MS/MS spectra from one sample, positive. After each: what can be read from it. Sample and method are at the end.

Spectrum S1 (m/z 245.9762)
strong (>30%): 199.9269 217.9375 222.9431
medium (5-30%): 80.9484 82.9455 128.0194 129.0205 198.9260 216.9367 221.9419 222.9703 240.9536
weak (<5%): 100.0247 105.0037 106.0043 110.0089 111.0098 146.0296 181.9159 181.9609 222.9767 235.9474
Reads as inorganic or metal-containing ion. It comes off at 0.6 min.

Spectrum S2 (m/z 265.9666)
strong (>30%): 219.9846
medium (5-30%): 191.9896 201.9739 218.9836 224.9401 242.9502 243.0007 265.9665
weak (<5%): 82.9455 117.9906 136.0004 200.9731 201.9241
Reads as inorganic or metal-containing ion. It comes off at 0.6 min.

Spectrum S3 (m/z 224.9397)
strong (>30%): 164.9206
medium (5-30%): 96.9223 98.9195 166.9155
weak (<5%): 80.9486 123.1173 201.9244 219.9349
Reads as inorganic or metal-containing ion. It comes off at 0.6 min.

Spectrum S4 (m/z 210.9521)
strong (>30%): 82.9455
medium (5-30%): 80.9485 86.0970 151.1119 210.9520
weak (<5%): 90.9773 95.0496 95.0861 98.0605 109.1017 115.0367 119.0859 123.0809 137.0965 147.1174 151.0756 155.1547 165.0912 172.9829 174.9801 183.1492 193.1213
Unknown. It comes off at 0.6 min.

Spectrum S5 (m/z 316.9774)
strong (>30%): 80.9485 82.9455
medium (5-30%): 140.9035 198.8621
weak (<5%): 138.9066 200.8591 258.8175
Reads as inorganic or metal-containing ion. It comes off at 0.6 min.

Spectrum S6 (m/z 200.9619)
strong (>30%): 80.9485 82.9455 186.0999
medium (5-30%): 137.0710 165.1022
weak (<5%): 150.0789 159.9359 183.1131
No annotation. It comes off at 0.6 min.

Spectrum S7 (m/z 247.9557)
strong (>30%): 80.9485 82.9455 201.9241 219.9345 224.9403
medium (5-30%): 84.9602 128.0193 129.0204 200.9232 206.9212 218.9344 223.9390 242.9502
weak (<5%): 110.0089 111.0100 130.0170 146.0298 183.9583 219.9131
Reads as inorganic or metal-containing ion. It comes off at 0.6 min.

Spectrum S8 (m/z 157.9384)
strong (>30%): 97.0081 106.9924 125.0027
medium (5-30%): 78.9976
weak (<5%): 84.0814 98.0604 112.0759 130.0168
Reads as inorganic or metal-containing ion. This scan alone may not settle the call. It comes off at 0.6 min.

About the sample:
Source given for the study: environmental samples
Acquired on: Q Exactive
Method: IODA acquisition, positive mode
Material: seawater dissolved organic matter
Dataset: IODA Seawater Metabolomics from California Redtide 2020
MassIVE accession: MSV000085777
